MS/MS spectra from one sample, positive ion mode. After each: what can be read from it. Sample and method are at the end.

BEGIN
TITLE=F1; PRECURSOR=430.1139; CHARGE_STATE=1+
74.060=2
86.060=25 <C4H8NO+>
99.044=2
180.029=11 <C8H6NO4+>
283.060=3
287.055=3
299.055=22 <C16H11O6+>
311.055=8 <C17H11O6+>
314.066=100 <C16H12NO6+>
323.055=5 <C18H11O6+>
327.050=9 <C17H11O7+>
329.066=26 <C17H13O7+>
345.061=2
351.051=3
368.077=24 <C19H14NO7+ loss of C2H6O2>
412.103=3
430.114=6 <C21H20NO9+ (precursor)>
END
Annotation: Ion C21H20NO9+, likely [M+H]+ of C21H19NO9; structure open. Estimated probability 0.71. Retention 475 s.

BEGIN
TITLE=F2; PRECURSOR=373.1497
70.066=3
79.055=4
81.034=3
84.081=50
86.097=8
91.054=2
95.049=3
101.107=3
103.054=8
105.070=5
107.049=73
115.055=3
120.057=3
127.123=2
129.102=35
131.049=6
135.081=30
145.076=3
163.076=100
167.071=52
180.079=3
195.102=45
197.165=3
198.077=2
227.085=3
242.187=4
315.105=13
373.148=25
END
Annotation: By mass alone: 135.081 C9H11O+, 129.102 C6H13N2O+, 107.049 C7H7O+, 103.054 C8H7+, 86.097 C5H12N+, 84.081 C5H10N+. Often a marker: 84.081 (lysine or pipecolate immonium); isomers are possible. Retention 454 s.

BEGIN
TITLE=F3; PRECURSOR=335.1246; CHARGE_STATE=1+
117.037=13
136.076=4 <C8H10NO+>
175.087=5 <C10H11N2O+>
184.076=4
186.092=5 <C12H12NO+>
187.123=4
198.092=11 <C13H12NO+>
200.071=4 <C12H10NO2+>
200.094=5
201.103=8 <C12H13N2O+>
215.118=20 <C13H15N2O+>
226.087=7 <C14H12NO2+>
227.082=9 <C13H11N2O2+>
229.098=18 <C13H13N2O2+>
243.113=44 <C14H15N2O2+ loss of C2H4O4>
245.092=13 <C13H13N2O3+ loss of C3H6O3>
253.097=4 <C15H13N2O2+ loss of CH6O4>
257.093=13 <C14H13N2O3+ loss of C2H6O3>
259.108=4 <C14H15N2O3+ loss of C2H4O3>
271.108=100 <C15H15N2O3+ loss of CH2O2 + H2O>
273.124=4 <C15H17N2O3+ loss of CH2O3>
281.092=4 <C16H13N2O3+ loss of 3 H2O>
287.103=15 <C15H15N2O4+ loss of CH4O2>
289.118=11 <C15H17N2O4+ loss of CH2O2>
299.103=23 <C16H15N2O4+ loss of 2 H2O>
305.114=5 <C15H17N2O5+ loss of CH2O>
317.114=19 <C16H17N2O5+ loss of H2O>
335.124=9 <C16H19N2O6+ (precursor)>
END
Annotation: Ion C16H19N2O6+, likely [M+H]+ of C16H18N2O6; structure open. Estimated probability 0.84. Retention 482 s.

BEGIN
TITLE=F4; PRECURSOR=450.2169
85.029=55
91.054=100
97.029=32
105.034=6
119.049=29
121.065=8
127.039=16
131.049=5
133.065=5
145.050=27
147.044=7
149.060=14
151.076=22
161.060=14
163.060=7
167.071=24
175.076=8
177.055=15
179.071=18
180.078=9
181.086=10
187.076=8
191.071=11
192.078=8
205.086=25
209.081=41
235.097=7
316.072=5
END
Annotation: By mass alone: 127.039 C6H7O3+, 121.065 C8H9O+, 97.029 C5H5O2+, 91.054 C7H7+, 85.029 C4H5O2+. Often a marker: 91.054 (benzyl or tropylium); isomers are possible. Tentative formulas, best first: C20H36NO8S+ 0.11. Retention 474 s.

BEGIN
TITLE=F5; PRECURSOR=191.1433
77.039=9 <C6H5+>
79.055=41 <C6H7+>
81.070=8 <C6H9+>
83.049=77 <C5H7O+>
91.054=8 <C7H7+>
93.070=10 <C7H9+ loss of C6H10O>
95.049=14 <C6H7O+ loss of C7H12>
103.054=4 <C8H7+ loss of C5H12O>
105.070=16 <C8H9+ loss of C5H10O>
107.049=21 <C7H7O+ loss of C6H12>
107.086=16 <C8H11+ loss of C5H8O>
117.070=5 <C9H9+ loss of C4H10O>
119.086=11 <C9H11+ loss of C4H8O>
121.065=5 <C8H9O+ loss of C5H10>
121.101=8 <C9H13+ loss of C4H6O>
131.086=29 <C10H11+ loss of C3H8O>
133.101=7 <C10H13+ loss of C3H6O>
135.044=100
135.080=6 <C9H11O+ loss of C4H8>
143.086=4 <C11H11+ loss of C2H8O>
145.101=18 <C11H13+ loss of C2H6O>
149.096=8 <C10H13O+ loss of C3H6>
158.109=6
161.133=7 <C12H17+ loss of CH2O>
163.076=4
163.112=5 <C11H15O+ loss of C2H4>
173.133=25 <C13H17+ loss of H2O>
191.143=23 <C13H19O+ (precursor)>
END
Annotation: Composition C13H19O+; not identified further. Estimated probability 0.99. Retention 479 s.

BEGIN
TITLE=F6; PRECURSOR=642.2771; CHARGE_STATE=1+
70.066=3
91.054=4 <C7H7+>
93.034=9 <C6H5O+>
93.070=3
106.041=11 <C7H6O+•>
121.065=17 <C8H9O+>
125.060=6 <C7H9O2+>
149.060=36 <C9H9O2+>
153.091=11 <C9H13O2+>
177.055=22 <C10H9O3+>
181.086=22 <C10H13O3+>
191.070=2
209.081=100 <C11H13O4+>
END
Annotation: Ion C30H44NO14+, likely [M+NH4]+ of C30H40O14; structure open. Estimated probability 0.88. Retention 465 s.

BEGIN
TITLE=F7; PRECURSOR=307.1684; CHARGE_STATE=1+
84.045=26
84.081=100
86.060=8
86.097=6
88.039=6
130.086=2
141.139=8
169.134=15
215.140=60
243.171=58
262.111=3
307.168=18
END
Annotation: Tentative formulas, best first: C13H27N2O4S+ 0.84. Top candidate: [M+H]+ of C13H26N2O4S. Assuming C13H27N2O4S+: fragments: 243.171 C12H23N2O3+, 215.140 C10H19N2O3+, 169.134 C9H17N2O+, 141.139 C8H17N2+, 88.039 C3H6NO2+, 86.097 C5H12N+, 86.060 C4H8NO+, 84.081 C5H10N+, 84.045 C4H6NO+. Retention 440 s.

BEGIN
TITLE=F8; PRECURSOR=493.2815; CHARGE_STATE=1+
84.081=7 <C5H10N+>
91.054=7 <C7H7+>
98.097=12 <C6H12N+>
100.076=8 <C5H10NO+>
112.112=11 <C7H14N+>
113.071=4 <C5H9N2O+>
119.049=25 <C8H7O+>
120.057=21 <C8H8O+•>
129.139=4 <C7H17N2+>
145.029=4 <C9H5O2+>
146.036=4 <C9H6O2+•>
155.118=27 <C8H15N2O+>
163.039=3 <C9H7O3+>
205.047=3
212.176=3 <C11H22N3O+>
214.192=4 <C11H24N3O+>
229.203=8 <C11H25N4O+>
251.071=18 <C16H11O3+>
253.085=3 <C16H13O3+>
265.086=37 <C17H13O3+>
269.081=3 <C16H13O4+>
322.144=5 <C20H20NO3+>
349.195=3
419.198=2 <C25H27N2O4+ loss of C3H10N2>
450.240=5 <C26H32N3O4+ loss of C2H5N>
464.256=7 <C27H34N3O4+ loss of CH3N>
476.257=3 <C28H34N3O4+ loss of NH3>
493.284=100 <C28H37N4O4+ (precursor)>
END
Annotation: Ion C28H37N4O4+, likely [M+H]+ of C28H36N4O4; structure open. Estimated probability 0.77. Retention 483 s.
Candidates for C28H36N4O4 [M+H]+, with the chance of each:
  O=C1C2c3cc(ccc3OC2c2ccc(O)cc2)C2CC(O)=NCCCN1CCCCNCCCN2 (24%)
  O=C1CC2NCCCNCCCCN(CCCN1)C(=O)C=Cc1ccc(O)c(c1)Oc1ccc2cc1 (20%)
  O=C1CC2NCCCNCCCCN(CCCN1)C(=O)C1c3c(cccc32)OC1c1ccc(O)cc1 (6%)
  O=C1CC2NCCCCNCCCN(CCCN1)C(=O)C1c3cc2ccc3OC1c1ccc(O)cc1 (3%)
  not listed (47%)

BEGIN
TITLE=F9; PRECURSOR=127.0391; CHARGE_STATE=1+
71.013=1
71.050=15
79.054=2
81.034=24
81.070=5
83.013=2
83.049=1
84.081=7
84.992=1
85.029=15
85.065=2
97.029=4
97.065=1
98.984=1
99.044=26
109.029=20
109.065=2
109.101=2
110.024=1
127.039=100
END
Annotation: Neutral losses: H2O to 109.029, CO to 99.044, C2H2O to 85.029, CH2O2 to 81.034. By mass alone: 109.029 C6H5O2+, 99.044 C5H7O2+, 97.029 C5H5O2+, 85.029 C4H5O2+, 83.049 C5H7O+, 83.013 C4H3O2+, 81.034 C5H5O+, 79.054 C6H7+, 71.050 C4H7O+, 71.013 C3H3O2+. Retention 486 s.

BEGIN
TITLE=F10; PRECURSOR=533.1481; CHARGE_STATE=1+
227.053=59 <C8H12NaO6+>
329.084=100 <C12H18NaO9+>
533.148=76 <C20H30NaO15+ (precursor)>
END
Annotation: [M+Na]+ of C20H30O15; a weak lead is CC(=O)OCC1OC(OC2(COC(C)=O)OC(CO)C(O)C2O)C(OC(C)=O)C(O)C1OC(C)=O or something close to it. Estimated probability 0.50. Retention 493 s.
Candidates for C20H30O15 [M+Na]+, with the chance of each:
  CC(=O)OCC1OC(OC2(COC(C)=O)OC(CO)C(O)C2O)C(OC(C)=O)C(O)C1OC(C)=O (11%)
  CC(=O)OCC1OC(OC2(COC(C)=O)OC(CO)C(O)C2O)C(OC(C)=O)C(OC(C)=O)C1O (11%)
  not listed (78%)

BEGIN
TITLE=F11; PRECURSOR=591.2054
70.066=1
84.081=1
85.029=1
91.054=2 <C7H7+>
95.011=1 <C3H4NaO2+>
113.021=1 <C3H6NaO3+>
119.049=2 <C8H7O+>
167.071=1
185.042=3 <C6H10NaO5+>
201.037=2 <C6H10NaO6+>
202.060=8 <C10H11NaO3+•>
203.053=16 <C6H12NaO6+>
232.071=7 <C11H13NaO4+•>
233.079=2 <C11H14NaO4+>
299.055=5 <C16H11O6+>
311.055=3
313.070=13
323.055=5 <C18H11O6+>
337.069=1 <C17H14NaO6+>
339.051=7
365.066=4
367.082=2
369.061=2
381.131=9 <C20H22NaO6+>
393.061=5
411.072=32
411.137=2
591.206=100 <C27H36NaO13+ (precursor)>
END
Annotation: Ion formula probably C27H36NaO13+. This scan alone may not settle the call. Estimated probability 0.88. Retention 496 s.

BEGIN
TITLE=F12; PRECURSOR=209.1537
79.054=12 <C6H7+>
81.070=12 <C6H9+>
83.049=14 <C5H7O+>
91.054=38 <C7H7+>
93.034=29 <C6H5O+>
93.070=31 <C7H9+>
95.049=27 <C6H7O+>
97.065=14 <C6H9O+>
103.054=16 <C8H7+>
106.041=72 <C7H6O+•>
107.086=26 <C8H11+>
109.065=13 <C7H9O+>
121.065=85 <C8H9O+ loss of C5H12O>
121.101=19 <C9H13+ loss of C4H8O2>
123.081=14 <C8H11O+ loss of C5H10O>
125.060=24 <C7H9O2+ loss of C6H12>
131.086=14 <C10H11+ loss of C3H10O2>
133.101=12 <C10H13+ loss of C3H8O2>
149.060=100
149.096=47 <C10H13O+ loss of C3H8O>
149.133=13 <C11H17+ loss of C2H4O2>
151.112=22 <C10H15O+ loss of C3H6O>
153.091=27 <C9H13O2+ loss of C4H8>
173.133=12 <C13H17+ loss of 2 H2O>
177.055=40
181.086=17
191.143=20 <C13H19O+ loss of H2O>
209.154=31 <C13H21O2+ (precursor)>
END
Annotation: Composition C13H21O2+; not identified further. May be an in-source fragment. Estimated probability 1.00. Retention 500 s.

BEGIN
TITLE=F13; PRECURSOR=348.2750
70.066=16 <C4H8N+>
81.070=23 <C6H9+>
84.045=100 <C4H6NO+>
85.029=29 <C4H5O2+>
99.044=11 <C5H7O2+>
103.039=35 <C4H7O3+>
109.029=11 <C6H5O2+>
116.071=56 <C5H10NO2+>
118.065=9 <C8H8N+>
126.055=23 <C6H8NO2+>
127.039=23 <C6H7O3+>
130.065=11 <C9H8N+>
136.062=79
144.081=18 <C10H10N+>
145.050=16 <C6H9O4+>
148.062=12
172.076=17
271.104=10
273.120=10
276.232=18 <C18H30NO+ loss of H8O4>
286.166=19
294.243=15 <C18H32NO2+ loss of 3 H2O>
301.117=9
302.121=74
304.177=52
312.253=29 <C18H34NO3+ loss of 2 H2O>
330.264=63 <C18H36NO4+ loss of H2O>
348.274=75 <C18H38NO5+ (precursor)>
END
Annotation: Ion formula probably C18H38NO5+. Estimated probability 0.57. Retention 499 s.

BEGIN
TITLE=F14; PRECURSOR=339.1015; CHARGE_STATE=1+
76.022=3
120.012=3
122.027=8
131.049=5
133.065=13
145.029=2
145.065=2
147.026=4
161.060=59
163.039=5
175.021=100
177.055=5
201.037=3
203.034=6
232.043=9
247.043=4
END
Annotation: Tentative formulas, best first: C15H19N2O5S+ 0.51. Top candidate: [M+H]+ of C15H18N2O5S. Assuming C15H19N2O5S+: fragment formulas: 247.043 C13H11O3S+, 232.043 C12H10NO2S+, 203.034 C11H7O4+, 177.055 C10H9O3+, 175.021 C10H7OS+, 163.039 C9H7O3+, 161.060 C10H9O2+, 147.026 C9H7S+, 133.065 C9H9O+, 131.049 C9H7O+, 122.027 C3H8NO2S+. Retention 450 s.

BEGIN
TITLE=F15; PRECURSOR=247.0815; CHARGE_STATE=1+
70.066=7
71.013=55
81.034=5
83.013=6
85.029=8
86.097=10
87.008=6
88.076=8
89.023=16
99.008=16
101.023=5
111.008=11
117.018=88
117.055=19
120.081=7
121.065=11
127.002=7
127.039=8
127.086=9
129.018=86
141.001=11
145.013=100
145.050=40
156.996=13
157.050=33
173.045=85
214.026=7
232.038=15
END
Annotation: By mass alone: 127.039 C6H7O3+, 127.002 C5H3O4+, 120.081 C8H10N+, 117.055 C5H9O3+, 111.008 C5H3O3+, 101.023 C4H5O3+, 99.008 C4H3O3+, 89.023 C3H5O3+, 88.076 C4H10NO+, 87.008 C3H3O3+, 85.029 C4H5O2+, 83.013 C4H3O2+, 81.034 C5H5O+, 71.013 C3H3O2+, 70.066 C4H8N+. Retention 444 s.

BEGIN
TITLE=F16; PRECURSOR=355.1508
79.054=2
82.065=3
83.049=2
95.049=4
107.049=11 <C7H7O+>
110.060=14 <C6H8NO+>
111.044=6 <C6H7O2+>
123.044=3
126.055=5 <C6H8NO2+>
129.055=2
135.044=20 <C8H7O2+>
136.076=29 <C8H10NO+>
138.055=3
139.039=6 <C7H7O3+>
152.071=3
153.055=18 <C8H9O3+>
163.039=11 <C9H7O3+>
164.071=100 <C9H10NO2+>
181.050=3
182.081=76 <C9H12NO3+>
205.048=2
302.102=3
319.128=5 <C16H19N2O5+ loss of 2 H2O>
END
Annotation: Ion formula probably C16H23N2O7+. Another ion of the same compound would help confirm this. Estimated probability 0.69. Retention 455 s.

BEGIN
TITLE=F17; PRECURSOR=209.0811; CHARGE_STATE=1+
81.070=13 <C6H9+>
83.049=98 <C5H7O+>
83.086=37
91.054=13 <C7H7+>
93.070=18 <C7H9+>
95.049=28 <C6H7O+>
97.065=13 <C6H9O+>
106.042=11 <C7H6O+•>
107.086=32 <C8H11+>
109.065=21 <C7H9O+>
109.101=29 <C8H13+ loss of C3O4>
111.081=12 <C7H11O+ loss of C4H2O3>
121.065=22 <C8H9O+ loss of C3H4O3>
121.101=20 <C9H13+ loss of C2O4>
123.117=14
125.096=17 <C8H13O+ loss of C3O3>
131.086=24 <C10H11+ loss of CH2O4>
133.101=10
145.101=14
149.060=22 <C9H9O2+ loss of C2H4O2>
149.096=29
149.133=10
151.112=52
153.091=15 <C9H13O2+ loss of C2O2>
163.112=10
167.143=100
177.055=14 <C10H9O3+ loss of CH4O>
191.107=17
END
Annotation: Composition C11H13O4+; not identified further. Estimated probability 0.94. Retention 490 s.

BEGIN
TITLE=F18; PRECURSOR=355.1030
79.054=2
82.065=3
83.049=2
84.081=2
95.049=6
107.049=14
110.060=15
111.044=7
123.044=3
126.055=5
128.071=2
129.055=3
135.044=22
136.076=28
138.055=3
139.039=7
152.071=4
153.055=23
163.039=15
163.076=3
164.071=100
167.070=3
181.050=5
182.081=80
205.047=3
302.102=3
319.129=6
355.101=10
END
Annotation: Composition C16H19O9+; not identified further. This scan alone may not settle the call. Some main peaks are unassigned, so the spectrum may be mixed. Retention 455 s.

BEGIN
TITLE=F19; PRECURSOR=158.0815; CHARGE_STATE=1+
70.066=100 <C4H8N+ pyrrolinium (proline/pyrrolidine immonium)>
84.045=3
112.076=56 <C6H10NO+ loss of CH2O2>
116.071=27 <C5H10NO2+ loss of C2H2O>
125.003=2
140.071=3
158.082=7 <C7H12NO3+ (precursor)>
END
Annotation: [M+H]+ of C7H11NO3, probably N-acetylproline, CC(=O)N1CCCC1C(=O)O. Estimated probability 0.82. Retention 447 s.
Candidates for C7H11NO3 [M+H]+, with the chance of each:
  N-acetylproline, CC(=O)N1CCCC1C(=O)O (82%)
  not listed (18%)

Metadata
Study organism: Solanum lycopersicum
Acquired on: Q Exactive
Method: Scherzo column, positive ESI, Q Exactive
Extract: methanol-water (1:1)
Material: soil
Study: Tomato Endophyte Positive Mode
